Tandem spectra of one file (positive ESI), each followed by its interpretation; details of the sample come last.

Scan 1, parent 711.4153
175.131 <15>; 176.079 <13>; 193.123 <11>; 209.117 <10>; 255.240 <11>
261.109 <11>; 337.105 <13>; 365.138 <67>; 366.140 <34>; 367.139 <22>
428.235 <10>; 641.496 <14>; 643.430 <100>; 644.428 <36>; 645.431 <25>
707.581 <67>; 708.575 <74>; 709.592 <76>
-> Not annotated. tR 10.9 min.

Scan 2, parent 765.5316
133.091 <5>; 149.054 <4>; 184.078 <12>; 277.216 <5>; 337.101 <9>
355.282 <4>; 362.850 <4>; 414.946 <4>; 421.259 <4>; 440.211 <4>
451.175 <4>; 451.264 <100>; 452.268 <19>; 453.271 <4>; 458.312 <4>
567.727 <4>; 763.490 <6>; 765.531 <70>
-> Tentative composition C38H78NaO13+. This ion alone may not settle the call. Much of the strong signal is not assigned to this ion. tR 7.9 min.

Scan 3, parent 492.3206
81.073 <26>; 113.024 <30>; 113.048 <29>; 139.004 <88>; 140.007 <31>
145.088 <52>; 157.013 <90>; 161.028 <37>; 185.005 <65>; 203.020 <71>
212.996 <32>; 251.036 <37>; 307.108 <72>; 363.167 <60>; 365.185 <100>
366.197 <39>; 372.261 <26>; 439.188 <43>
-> Unknown. tR 8.4 min.

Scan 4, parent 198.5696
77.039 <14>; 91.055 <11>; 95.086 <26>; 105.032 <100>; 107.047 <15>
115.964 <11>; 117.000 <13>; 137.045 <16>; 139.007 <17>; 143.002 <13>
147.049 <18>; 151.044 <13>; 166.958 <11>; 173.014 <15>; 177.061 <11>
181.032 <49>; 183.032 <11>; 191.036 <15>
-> Not annotated. tR 6.0 min.

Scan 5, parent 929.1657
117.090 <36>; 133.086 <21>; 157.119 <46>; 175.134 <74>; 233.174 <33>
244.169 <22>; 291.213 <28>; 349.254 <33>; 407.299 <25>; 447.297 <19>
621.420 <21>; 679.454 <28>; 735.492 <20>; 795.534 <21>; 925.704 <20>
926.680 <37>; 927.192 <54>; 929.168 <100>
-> Small ions: 133.086 C6H13O3+. tR 11.2 min.

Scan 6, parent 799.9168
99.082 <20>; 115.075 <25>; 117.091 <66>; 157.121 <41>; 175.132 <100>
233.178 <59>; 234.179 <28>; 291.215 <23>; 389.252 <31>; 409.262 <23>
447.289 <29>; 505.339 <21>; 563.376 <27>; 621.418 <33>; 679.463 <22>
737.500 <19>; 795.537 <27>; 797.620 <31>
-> Small ions: 117.091 C6H13O2+, 115.075 C6H11O2+. tR 12.4 min.

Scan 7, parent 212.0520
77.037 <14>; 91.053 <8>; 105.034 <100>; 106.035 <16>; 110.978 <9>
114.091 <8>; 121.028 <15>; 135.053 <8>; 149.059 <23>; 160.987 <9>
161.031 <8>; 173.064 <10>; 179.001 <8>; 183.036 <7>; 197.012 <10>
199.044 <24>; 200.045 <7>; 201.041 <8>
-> No annotation. tR 6.6 min.

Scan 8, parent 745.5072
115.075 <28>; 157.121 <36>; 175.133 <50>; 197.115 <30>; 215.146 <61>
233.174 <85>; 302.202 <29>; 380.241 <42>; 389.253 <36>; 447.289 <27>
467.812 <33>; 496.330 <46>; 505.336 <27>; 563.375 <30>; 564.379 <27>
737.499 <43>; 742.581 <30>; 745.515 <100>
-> Small ions: 115.075 C6H11O2+. tR 12.1 min.

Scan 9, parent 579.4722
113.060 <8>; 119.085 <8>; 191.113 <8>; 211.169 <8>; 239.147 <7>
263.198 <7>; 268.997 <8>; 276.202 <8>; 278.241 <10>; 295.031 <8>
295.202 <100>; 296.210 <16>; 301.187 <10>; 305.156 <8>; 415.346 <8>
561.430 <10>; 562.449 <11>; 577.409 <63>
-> Small ions: 119.085 C9H11+, 113.060 C6H9O2+. tR 10.2 min.

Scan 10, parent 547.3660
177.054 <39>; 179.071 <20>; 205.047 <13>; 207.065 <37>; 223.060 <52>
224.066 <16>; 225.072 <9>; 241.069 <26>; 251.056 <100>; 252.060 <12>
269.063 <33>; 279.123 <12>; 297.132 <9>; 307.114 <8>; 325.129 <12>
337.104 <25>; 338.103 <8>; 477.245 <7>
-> Ion C28H52NO9+, likely [M+NH4]+ of C28H48O9; structure open. The selected precursor is its M+1 isotope peak. tR 8.7 min.

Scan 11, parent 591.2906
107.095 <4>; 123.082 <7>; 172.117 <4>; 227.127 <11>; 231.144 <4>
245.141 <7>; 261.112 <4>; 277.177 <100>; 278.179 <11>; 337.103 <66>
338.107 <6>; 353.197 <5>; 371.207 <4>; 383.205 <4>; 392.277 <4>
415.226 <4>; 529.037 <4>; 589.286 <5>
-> Tentative composition C33H44NaO8+. tR 5.7 min.
Peak assignments: 227.127 C12H19O4+; 261.112 C15H17O4+; 277.177 C15H26NaO3+; 337.103 C18H18NaO5+; 371.207 C19H31O7+

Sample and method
Sample origin: Homo sapiens
Instrument: maXis
Study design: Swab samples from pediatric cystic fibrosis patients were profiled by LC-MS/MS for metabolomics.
Method: maXis LC-MS/MS
Clinical group: pediatric cystic fibrosis
Title: Pediatric CF samples
